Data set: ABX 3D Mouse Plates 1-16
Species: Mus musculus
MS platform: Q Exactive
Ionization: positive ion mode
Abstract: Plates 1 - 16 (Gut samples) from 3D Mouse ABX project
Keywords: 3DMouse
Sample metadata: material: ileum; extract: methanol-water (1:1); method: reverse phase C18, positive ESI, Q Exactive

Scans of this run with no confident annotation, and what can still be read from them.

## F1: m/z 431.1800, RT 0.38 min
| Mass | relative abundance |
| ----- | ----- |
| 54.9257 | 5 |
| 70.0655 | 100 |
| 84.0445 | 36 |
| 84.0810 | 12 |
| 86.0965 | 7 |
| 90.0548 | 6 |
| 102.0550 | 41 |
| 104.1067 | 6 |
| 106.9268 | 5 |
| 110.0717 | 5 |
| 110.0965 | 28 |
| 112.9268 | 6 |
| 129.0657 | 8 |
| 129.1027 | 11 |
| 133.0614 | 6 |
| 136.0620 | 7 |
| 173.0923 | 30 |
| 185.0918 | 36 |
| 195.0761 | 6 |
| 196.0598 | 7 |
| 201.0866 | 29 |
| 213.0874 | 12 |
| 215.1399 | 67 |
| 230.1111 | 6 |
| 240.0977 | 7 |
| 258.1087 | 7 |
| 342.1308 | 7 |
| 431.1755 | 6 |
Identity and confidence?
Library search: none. Formula candidates: C22H27N2O7+ 0.14. By mass alone: 173.0923 C7H13N2O3+, 136.0620 C5H6N5+, 129.1027 C6H13N2O+, 129.0657 C5H9N2O2+, 110.0965 C7H12N+, 104.1067 C5H14NO+, 102.0550 C4H8NO2+, 90.0548 C3H8NO2+, 86.0965 C5H12N+, 84.0810 C5H10N+, 84.0445 C4H6NO+, 70.0655 C4H8N+.

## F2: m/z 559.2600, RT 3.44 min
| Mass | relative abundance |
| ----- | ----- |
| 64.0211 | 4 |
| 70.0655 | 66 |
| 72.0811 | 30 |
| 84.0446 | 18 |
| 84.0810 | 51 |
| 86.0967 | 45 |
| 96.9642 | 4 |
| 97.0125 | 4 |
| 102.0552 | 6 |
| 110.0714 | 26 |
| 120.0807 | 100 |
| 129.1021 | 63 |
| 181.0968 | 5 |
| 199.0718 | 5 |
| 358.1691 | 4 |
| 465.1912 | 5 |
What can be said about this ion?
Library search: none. Formula candidates: C24H39N4O11+ 0.18. By mass alone: 129.1021 C6H13N2O+, 120.0807 C8H10N+, 110.0714 C5H8N3+, 102.0552 C4H8NO2+, 86.0967 C5H12N+, 84.0810 C5H10N+, 84.0446 C4H6NO+, 72.0811 C4H10N+, 70.0655 C4H8N+.

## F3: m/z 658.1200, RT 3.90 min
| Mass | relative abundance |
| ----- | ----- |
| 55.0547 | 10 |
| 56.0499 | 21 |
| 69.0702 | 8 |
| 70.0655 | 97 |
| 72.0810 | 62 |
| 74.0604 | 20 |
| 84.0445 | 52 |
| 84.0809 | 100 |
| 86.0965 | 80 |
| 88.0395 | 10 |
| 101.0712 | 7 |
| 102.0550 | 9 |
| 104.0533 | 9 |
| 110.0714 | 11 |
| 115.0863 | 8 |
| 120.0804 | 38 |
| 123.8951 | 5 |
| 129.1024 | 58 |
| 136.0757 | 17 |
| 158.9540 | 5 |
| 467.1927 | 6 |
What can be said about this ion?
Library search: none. Formula candidates: C21H28N3O21+ 0.14. By mass alone: 136.0757 C8H10NO+, 129.1024 C6H13N2O+, 120.0804 C8H10N+, 115.0863 C5H11N2O+, 110.0714 C5H8N3+, 102.0550 C4H8NO2+, 101.0712 C4H9N2O+, 88.0395 C3H6NO2+, 86.0965 C5H12N+, 84.0809 C5H10N+, 84.0445 C4H6NO+, 74.0604 C3H8NO+, 72.0810 C4H10N+, 70.0655 C4H8N+, 69.0702 C5H9+, 56.0499 C3H6N+, 55.0547 C4H7+.

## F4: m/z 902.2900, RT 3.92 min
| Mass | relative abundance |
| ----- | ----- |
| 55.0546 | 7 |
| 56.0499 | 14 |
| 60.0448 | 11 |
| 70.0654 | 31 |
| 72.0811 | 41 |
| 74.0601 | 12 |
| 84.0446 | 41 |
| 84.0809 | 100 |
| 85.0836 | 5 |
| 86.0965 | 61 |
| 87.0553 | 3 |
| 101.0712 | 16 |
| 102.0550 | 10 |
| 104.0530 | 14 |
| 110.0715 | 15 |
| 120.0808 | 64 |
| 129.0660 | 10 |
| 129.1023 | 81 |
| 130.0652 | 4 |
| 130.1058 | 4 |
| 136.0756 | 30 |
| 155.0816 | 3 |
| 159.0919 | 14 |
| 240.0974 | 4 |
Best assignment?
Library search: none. No confident formula. By mass alone: 159.0919 C10H11N2+, 136.0756 C8H10NO+, 129.1023 C6H13N2O+, 129.0660 C5H9N2O2+, 120.0808 C8H10N+, 110.0715 C5H8N3+, 102.0550 C4H8NO2+, 101.0712 C4H9N2O+, 86.0965 C5H12N+, 84.0809 C5H10N+, 84.0446 C4H6NO+, 74.0601 C3H8NO+, 72.0811 C4H10N+, 70.0654 C4H8N+, 60.0448 C2H6NO+, 56.0499 C3H6N+, 55.0546 C4H7+.

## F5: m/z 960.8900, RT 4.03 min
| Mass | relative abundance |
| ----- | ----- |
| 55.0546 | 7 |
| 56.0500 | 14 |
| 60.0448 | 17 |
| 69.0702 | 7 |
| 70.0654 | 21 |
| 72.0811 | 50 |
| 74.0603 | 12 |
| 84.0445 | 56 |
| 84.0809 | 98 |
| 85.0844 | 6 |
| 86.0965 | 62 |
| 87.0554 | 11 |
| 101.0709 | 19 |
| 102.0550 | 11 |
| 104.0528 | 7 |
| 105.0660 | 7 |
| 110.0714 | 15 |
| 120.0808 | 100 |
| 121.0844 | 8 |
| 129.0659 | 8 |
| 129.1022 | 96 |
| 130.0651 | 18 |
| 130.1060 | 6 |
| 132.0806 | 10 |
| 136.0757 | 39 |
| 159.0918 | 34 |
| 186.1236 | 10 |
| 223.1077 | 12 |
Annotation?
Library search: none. No confident formula. By mass alone: 159.0918 C10H11N2+, 136.0757 C8H10NO+, 132.0806 C9H10N+, 130.0651 C9H8N+, 129.1022 C6H13N2O+, 129.0659 C5H9N2O2+, 120.0808 C8H10N+, 110.0714 C5H8N3+, 105.0660 C3H9N2O2+, 102.0550 C4H8NO2+, 101.0709 C4H9N2O+, 87.0554 C3H7N2O+, 86.0965 C5H12N+, 84.0809 C5H10N+, 84.0445 C4H6NO+, 74.0603 C3H8NO+, 72.0811 C4H10N+, 70.0654 C4H8N+, 69.0702 C5H9+, 60.0448 C2H6NO+, 56.0500 C3H6N+, 55.0546 C4H7+.

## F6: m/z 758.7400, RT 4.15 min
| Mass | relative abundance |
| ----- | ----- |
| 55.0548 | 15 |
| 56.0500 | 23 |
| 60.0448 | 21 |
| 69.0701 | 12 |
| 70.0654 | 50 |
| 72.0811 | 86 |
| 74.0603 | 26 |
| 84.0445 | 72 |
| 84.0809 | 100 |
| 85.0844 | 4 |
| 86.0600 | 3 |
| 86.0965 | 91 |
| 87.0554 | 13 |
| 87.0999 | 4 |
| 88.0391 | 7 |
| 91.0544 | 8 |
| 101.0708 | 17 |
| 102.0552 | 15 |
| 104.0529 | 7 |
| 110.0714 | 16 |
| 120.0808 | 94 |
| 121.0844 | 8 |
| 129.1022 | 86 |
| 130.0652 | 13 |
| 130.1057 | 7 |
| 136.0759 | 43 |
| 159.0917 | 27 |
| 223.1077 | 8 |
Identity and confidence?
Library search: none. Formula candidates: C50H96NO3+ 0.32. By mass alone: 159.0917 C10H11N2+, 136.0759 C8H10NO+, 130.0652 C9H8N+, 129.1022 C6H13N2O+, 120.0808 C8H10N+, 110.0714 C5H8N3+, 102.0552 C4H8NO2+, 101.0708 C4H9N2O+, 91.0544 C7H7+, 88.0391 C3H6NO2+, 87.0554 C3H7N2O+, 86.0965 C5H12N+, 84.0809 C5H10N+, 84.0445 C4H6NO+, 74.0603 C3H8NO+, 72.0811 C4H10N+, 70.0654 C4H8N+, 69.0701 C5H9+, 60.0448 C2H6NO+, 56.0500 C3H6N+, 55.0548 C4H7+.

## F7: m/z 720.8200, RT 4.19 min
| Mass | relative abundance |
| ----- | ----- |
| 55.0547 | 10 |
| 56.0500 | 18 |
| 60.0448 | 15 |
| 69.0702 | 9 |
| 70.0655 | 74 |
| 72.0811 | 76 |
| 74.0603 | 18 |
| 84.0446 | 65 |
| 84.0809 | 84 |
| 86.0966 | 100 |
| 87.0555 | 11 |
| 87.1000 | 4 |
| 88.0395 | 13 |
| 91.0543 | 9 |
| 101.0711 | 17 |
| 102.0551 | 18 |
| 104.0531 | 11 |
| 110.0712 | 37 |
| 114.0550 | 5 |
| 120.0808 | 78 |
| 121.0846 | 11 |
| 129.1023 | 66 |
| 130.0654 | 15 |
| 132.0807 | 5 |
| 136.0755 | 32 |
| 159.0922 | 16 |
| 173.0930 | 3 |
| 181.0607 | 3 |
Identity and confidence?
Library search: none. No confident formula. By mass alone: 159.0922 C10H11N2+, 136.0755 C8H10NO+, 130.0654 C9H8N+, 129.1023 C6H13N2O+, 120.0808 C8H10N+, 110.0712 C5H8N3+, 102.0551 C4H8NO2+, 101.0711 C4H9N2O+, 91.0543 C7H7+, 88.0395 C3H6NO2+, 87.0555 C3H7N2O+, 86.0966 C5H12N+, 84.0809 C5H10N+, 84.0446 C4H6NO+, 74.0603 C3H8NO+, 72.0811 C4H10N+, 70.0655 C4H8N+, 69.0702 C5H9+, 60.0448 C2H6NO+, 56.0500 C3H6N+, 55.0547 C4H7+.

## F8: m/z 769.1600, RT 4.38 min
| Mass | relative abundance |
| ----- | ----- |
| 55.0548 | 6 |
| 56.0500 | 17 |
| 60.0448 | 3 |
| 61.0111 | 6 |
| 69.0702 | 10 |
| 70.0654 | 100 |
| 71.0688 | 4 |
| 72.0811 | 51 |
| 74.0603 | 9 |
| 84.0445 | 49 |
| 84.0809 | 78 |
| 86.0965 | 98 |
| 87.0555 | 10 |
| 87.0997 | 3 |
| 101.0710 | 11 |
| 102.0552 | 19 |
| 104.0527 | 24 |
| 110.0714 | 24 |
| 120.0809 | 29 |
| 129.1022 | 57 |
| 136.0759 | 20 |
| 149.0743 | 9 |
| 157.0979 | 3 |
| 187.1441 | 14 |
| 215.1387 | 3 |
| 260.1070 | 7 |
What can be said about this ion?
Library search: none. No confident formula. By mass alone: 136.0759 C8H10NO+, 129.1022 C6H13N2O+, 120.0809 C8H10N+, 110.0714 C5H8N3+, 102.0552 C4H8NO2+, 101.0710 C4H9N2O+, 87.0555 C3H7N2O+, 86.0965 C5H12N+, 84.0809 C5H10N+, 84.0445 C4H6NO+, 74.0603 C3H8NO+, 72.0811 C4H10N+, 70.0654 C4H8N+, 69.0702 C5H9+, 56.0500 C3H6N+, 55.0548 C4H7+.

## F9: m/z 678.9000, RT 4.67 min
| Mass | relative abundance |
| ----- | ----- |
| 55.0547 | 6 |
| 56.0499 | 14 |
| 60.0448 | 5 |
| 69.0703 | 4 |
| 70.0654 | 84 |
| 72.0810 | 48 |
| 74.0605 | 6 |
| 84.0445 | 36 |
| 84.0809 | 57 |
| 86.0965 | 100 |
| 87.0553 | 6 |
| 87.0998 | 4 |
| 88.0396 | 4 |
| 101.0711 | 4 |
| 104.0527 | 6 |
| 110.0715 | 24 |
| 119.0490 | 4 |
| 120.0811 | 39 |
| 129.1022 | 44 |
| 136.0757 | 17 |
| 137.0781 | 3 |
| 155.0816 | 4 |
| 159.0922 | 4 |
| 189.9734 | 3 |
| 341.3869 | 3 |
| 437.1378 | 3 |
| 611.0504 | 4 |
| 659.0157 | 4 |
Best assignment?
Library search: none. No confident formula. By mass alone: 136.0757 C8H10NO+, 129.1022 C6H13N2O+, 120.0811 C8H10N+, 110.0715 C5H8N3+, 87.0553 C3H7N2O+, 86.0965 C5H12N+, 84.0809 C5H10N+, 84.0445 C4H6NO+, 74.0605 C3H8NO+, 72.0810 C4H10N+, 70.0654 C4H8N+, 56.0499 C3H6N+, 55.0547 C4H7+.

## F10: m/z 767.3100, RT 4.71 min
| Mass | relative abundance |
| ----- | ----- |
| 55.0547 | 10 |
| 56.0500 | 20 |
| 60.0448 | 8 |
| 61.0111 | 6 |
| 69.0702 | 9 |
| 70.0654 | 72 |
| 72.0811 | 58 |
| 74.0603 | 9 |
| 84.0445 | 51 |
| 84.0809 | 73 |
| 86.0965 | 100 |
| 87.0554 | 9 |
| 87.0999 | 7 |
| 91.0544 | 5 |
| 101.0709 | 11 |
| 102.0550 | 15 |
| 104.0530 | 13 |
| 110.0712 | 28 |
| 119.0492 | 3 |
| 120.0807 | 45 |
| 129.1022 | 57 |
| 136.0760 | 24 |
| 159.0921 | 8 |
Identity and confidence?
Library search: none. No confident formula. By mass alone: 159.0921 C10H11N2+, 136.0760 C8H10NO+, 129.1022 C6H13N2O+, 120.0807 C8H10N+, 110.0712 C5H8N3+, 102.0550 C4H8NO2+, 101.0709 C4H9N2O+, 91.0544 C7H7+, 87.0554 C3H7N2O+, 86.0965 C5H12N+, 84.0809 C5H10N+, 84.0445 C4H6NO+, 74.0603 C3H8NO+, 72.0811 C4H10N+, 70.0654 C4H8N+, 69.0702 C5H9+, 60.0448 C2H6NO+, 56.0500 C3H6N+, 55.0547 C4H7+.

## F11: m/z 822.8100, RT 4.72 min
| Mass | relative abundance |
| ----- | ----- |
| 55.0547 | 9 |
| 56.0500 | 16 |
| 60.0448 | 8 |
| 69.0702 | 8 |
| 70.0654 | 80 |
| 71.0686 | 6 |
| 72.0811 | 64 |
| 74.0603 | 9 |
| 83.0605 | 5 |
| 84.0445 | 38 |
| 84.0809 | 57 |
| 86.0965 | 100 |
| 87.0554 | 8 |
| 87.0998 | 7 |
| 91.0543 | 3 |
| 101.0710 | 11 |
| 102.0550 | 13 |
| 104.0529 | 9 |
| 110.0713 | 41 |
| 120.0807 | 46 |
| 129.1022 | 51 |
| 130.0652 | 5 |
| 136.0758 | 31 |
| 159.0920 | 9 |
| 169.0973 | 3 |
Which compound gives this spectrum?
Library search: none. No confident formula. By mass alone: 159.0920 C10H11N2+, 136.0758 C8H10NO+, 130.0652 C9H8N+, 129.1022 C6H13N2O+, 120.0807 C8H10N+, 110.0713 C5H8N3+, 102.0550 C4H8NO2+, 101.0710 C4H9N2O+, 87.0554 C3H7N2O+, 86.0965 C5H12N+, 84.0809 C5H10N+, 84.0445 C4H6NO+, 83.0605 C4H7N2+, 74.0603 C3H8NO+, 72.0811 C4H10N+, 70.0654 C4H8N+, 69.0702 C5H9+, 60.0448 C2H6NO+, 56.0500 C3H6N+, 55.0547 C4H7+.

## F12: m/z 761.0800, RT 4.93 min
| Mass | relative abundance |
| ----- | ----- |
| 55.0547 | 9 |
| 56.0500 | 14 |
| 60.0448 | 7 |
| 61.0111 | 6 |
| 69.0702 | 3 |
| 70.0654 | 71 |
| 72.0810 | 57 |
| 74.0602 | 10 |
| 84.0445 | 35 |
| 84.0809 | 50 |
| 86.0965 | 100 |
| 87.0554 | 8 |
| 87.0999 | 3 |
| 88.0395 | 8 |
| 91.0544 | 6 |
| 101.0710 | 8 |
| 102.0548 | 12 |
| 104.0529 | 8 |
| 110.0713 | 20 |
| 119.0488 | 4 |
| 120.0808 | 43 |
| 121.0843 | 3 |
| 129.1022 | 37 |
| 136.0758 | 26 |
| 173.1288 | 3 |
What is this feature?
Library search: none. No confident formula. By mass alone: 136.0758 C8H10NO+, 129.1022 C6H13N2O+, 120.0808 C8H10N+, 110.0713 C5H8N3+, 102.0548 C4H8NO2+, 101.0710 C4H9N2O+, 91.0544 C7H7+, 88.0395 C3H6NO2+, 87.0554 C3H7N2O+, 86.0965 C5H12N+, 84.0809 C5H10N+, 84.0445 C4H6NO+, 74.0602 C3H8NO+, 72.0810 C4H10N+, 70.0654 C4H8N+, 60.0448 C2H6NO+, 56.0500 C3H6N+, 55.0547 C4H7+.

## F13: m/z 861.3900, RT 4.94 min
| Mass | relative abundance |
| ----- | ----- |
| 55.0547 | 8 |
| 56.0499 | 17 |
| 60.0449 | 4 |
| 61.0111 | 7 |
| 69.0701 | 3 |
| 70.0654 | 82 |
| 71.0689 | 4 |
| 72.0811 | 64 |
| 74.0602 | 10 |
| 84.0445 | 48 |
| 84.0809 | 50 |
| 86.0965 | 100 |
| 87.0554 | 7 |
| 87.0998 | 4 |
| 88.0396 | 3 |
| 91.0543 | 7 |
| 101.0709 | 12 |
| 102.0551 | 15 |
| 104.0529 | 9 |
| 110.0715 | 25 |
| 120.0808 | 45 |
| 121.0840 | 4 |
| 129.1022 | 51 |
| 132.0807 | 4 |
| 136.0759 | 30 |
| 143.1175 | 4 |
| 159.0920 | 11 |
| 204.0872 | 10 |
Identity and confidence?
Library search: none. No confident formula. By mass alone: 159.0920 C10H11N2+, 136.0759 C8H10NO+, 129.1022 C6H13N2O+, 120.0808 C8H10N+, 110.0715 C5H8N3+, 102.0551 C4H8NO2+, 101.0709 C4H9N2O+, 91.0543 C7H7+, 87.0554 C3H7N2O+, 86.0965 C5H12N+, 84.0809 C5H10N+, 84.0445 C4H6NO+, 74.0602 C3H8NO+, 72.0811 C4H10N+, 70.0654 C4H8N+, 56.0499 C3H6N+, 55.0547 C4H7+.

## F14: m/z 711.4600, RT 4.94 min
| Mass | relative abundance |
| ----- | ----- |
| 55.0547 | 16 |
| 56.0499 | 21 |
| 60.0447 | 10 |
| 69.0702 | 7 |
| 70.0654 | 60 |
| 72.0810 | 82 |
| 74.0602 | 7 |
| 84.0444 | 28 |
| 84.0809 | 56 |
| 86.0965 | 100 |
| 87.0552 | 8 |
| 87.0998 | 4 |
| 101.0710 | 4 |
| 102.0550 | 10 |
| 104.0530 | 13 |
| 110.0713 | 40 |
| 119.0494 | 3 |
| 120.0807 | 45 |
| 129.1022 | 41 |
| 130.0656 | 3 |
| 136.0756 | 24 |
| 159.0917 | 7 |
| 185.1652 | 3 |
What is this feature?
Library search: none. No confident formula. By mass alone: 159.0917 C10H11N2+, 136.0756 C8H10NO+, 129.1022 C6H13N2O+, 120.0807 C8H10N+, 110.0713 C5H8N3+, 102.0550 C4H8NO2+, 87.0552 C3H7N2O+, 86.0965 C5H12N+, 84.0809 C5H10N+, 84.0444 C4H6NO+, 74.0602 C3H8NO+, 72.0810 C4H10N+, 70.0654 C4H8N+, 69.0702 C5H9+, 60.0447 C2H6NO+, 56.0499 C3H6N+, 55.0547 C4H7+.

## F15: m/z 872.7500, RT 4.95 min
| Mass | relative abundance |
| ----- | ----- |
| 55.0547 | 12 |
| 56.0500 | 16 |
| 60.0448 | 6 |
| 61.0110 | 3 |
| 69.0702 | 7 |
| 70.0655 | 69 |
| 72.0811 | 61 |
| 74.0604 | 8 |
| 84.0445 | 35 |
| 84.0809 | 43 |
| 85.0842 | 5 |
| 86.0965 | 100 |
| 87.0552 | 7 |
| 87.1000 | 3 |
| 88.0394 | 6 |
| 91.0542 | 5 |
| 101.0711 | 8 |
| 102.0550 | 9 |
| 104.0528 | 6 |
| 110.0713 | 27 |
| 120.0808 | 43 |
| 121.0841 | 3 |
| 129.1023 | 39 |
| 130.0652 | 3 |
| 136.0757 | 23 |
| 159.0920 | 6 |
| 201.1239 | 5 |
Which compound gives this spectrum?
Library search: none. No confident formula. By mass alone: 159.0920 C10H11N2+, 136.0757 C8H10NO+, 129.1023 C6H13N2O+, 120.0808 C8H10N+, 110.0713 C5H8N3+, 102.0550 C4H8NO2+, 101.0711 C4H9N2O+, 91.0542 C7H7+, 88.0394 C3H6NO2+, 87.0552 C3H7N2O+, 86.0965 C5H12N+, 84.0809 C5H10N+, 84.0445 C4H6NO+, 74.0604 C3H8NO+, 72.0811 C4H10N+, 70.0655 C4H8N+, 69.0702 C5H9+, 60.0448 C2H6NO+, 56.0500 C3H6N+, 55.0547 C4H7+.

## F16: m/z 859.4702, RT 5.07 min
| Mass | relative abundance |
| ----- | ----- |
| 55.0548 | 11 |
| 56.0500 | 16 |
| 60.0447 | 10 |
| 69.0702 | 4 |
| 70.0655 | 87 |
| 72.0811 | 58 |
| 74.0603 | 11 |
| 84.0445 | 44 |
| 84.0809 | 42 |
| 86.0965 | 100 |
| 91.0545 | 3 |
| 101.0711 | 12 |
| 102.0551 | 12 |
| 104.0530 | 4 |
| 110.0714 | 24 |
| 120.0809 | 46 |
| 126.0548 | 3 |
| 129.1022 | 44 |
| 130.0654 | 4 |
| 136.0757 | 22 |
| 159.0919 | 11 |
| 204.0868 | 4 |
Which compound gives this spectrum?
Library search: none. No confident formula. By mass alone: 159.0919 C10H11N2+, 136.0757 C8H10NO+, 129.1022 C6H13N2O+, 120.0809 C8H10N+, 110.0714 C5H8N3+, 102.0551 C4H8NO2+, 101.0711 C4H9N2O+, 86.0965 C5H12N+, 84.0809 C5H10N+, 84.0445 C4H6NO+, 74.0603 C3H8NO+, 72.0811 C4H10N+, 70.0655 C4H8N+, 60.0447 C2H6NO+, 56.0500 C3H6N+, 55.0548 C4H7+.

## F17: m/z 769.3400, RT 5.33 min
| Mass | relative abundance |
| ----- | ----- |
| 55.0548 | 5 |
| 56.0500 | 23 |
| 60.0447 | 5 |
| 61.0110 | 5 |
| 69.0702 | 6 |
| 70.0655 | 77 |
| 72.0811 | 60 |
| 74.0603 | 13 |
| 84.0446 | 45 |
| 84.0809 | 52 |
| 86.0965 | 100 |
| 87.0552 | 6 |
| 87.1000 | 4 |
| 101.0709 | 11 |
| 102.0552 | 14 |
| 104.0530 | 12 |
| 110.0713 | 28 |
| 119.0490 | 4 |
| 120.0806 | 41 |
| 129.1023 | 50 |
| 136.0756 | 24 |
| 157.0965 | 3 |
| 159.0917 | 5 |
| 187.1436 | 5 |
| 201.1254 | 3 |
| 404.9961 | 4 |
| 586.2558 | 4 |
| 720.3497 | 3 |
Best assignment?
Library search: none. No confident formula. By mass alone: 159.0917 C10H11N2+, 136.0756 C8H10NO+, 129.1023 C6H13N2O+, 120.0806 C8H10N+, 110.0713 C5H8N3+, 102.0552 C4H8NO2+, 101.0709 C4H9N2O+, 87.0552 C3H7N2O+, 86.0965 C5H12N+, 84.0809 C5H10N+, 84.0446 C4H6NO+, 74.0603 C3H8NO+, 72.0811 C4H10N+, 70.0655 C4H8N+, 69.0702 C5H9+, 60.0447 C2H6NO+, 56.0500 C3H6N+, 55.0548 C4H7+.

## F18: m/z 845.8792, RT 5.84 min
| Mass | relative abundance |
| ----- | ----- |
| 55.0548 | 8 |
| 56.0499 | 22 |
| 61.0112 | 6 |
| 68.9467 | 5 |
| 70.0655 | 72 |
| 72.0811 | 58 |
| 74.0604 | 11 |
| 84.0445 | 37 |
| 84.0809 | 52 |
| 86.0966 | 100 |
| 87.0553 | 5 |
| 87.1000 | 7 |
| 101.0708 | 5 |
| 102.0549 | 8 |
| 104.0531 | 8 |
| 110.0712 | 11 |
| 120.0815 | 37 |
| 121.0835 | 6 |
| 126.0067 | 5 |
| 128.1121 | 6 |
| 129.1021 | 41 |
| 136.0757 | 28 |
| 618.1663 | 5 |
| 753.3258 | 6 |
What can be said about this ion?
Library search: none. No confident formula. By mass alone: 136.0757 C8H10NO+, 129.1021 C6H13N2O+, 120.0815 C8H10N+, 110.0712 C5H8N3+, 102.0549 C4H8NO2+, 101.0708 C4H9N2O+, 87.0553 C3H7N2O+, 86.0966 C5H12N+, 84.0809 C5H10N+, 84.0445 C4H6NO+, 74.0604 C3H8NO+, 72.0811 C4H10N+, 70.0655 C4H8N+, 56.0499 C3H6N+, 55.0548 C4H7+.

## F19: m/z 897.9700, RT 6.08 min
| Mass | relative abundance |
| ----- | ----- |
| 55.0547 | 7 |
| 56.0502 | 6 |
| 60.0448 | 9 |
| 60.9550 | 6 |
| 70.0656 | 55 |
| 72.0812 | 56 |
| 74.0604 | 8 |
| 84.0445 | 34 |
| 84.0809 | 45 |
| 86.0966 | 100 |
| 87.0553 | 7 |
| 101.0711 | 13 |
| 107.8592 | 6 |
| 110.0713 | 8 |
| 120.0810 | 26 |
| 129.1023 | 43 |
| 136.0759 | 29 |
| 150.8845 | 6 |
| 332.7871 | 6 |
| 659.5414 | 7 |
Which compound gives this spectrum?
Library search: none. No confident formula. By mass alone: 136.0759 C8H10NO+, 129.1023 C6H13N2O+, 120.0810 C8H10N+, 110.0713 C5H8N3+, 101.0711 C4H9N2O+, 87.0553 C3H7N2O+, 86.0966 C5H12N+, 84.0809 C5H10N+, 84.0445 C4H6NO+, 74.0604 C3H8NO+, 72.0812 C4H10N+, 70.0656 C4H8N+, 60.0448 C2H6NO+, 56.0502 C3H6N+, 55.0547 C4H7+.

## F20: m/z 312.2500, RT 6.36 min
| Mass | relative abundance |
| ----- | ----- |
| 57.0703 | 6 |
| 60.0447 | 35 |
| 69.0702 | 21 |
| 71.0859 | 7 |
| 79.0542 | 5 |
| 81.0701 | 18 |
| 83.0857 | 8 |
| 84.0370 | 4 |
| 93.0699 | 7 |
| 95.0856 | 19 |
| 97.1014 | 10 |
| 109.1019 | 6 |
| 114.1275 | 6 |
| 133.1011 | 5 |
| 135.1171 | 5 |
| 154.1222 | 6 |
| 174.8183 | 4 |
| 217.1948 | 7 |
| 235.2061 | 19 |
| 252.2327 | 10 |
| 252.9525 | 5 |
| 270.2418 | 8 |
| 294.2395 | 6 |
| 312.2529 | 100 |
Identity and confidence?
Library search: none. No confident formula. Neutral losses: H2O to 294.2395. By mass alone: 114.1275 C7H16N+, 109.1019 C8H13+, 97.1014 C7H13+, 95.0856 C7H11+, 93.0699 C7H9+, 83.0857 C6H11+, 81.0701 C6H9+, 79.0542 C6H7+, 71.0859 C5H11+, 69.0702 C5H9+, 60.0447 C2H6NO+, 57.0703 C4H9+.
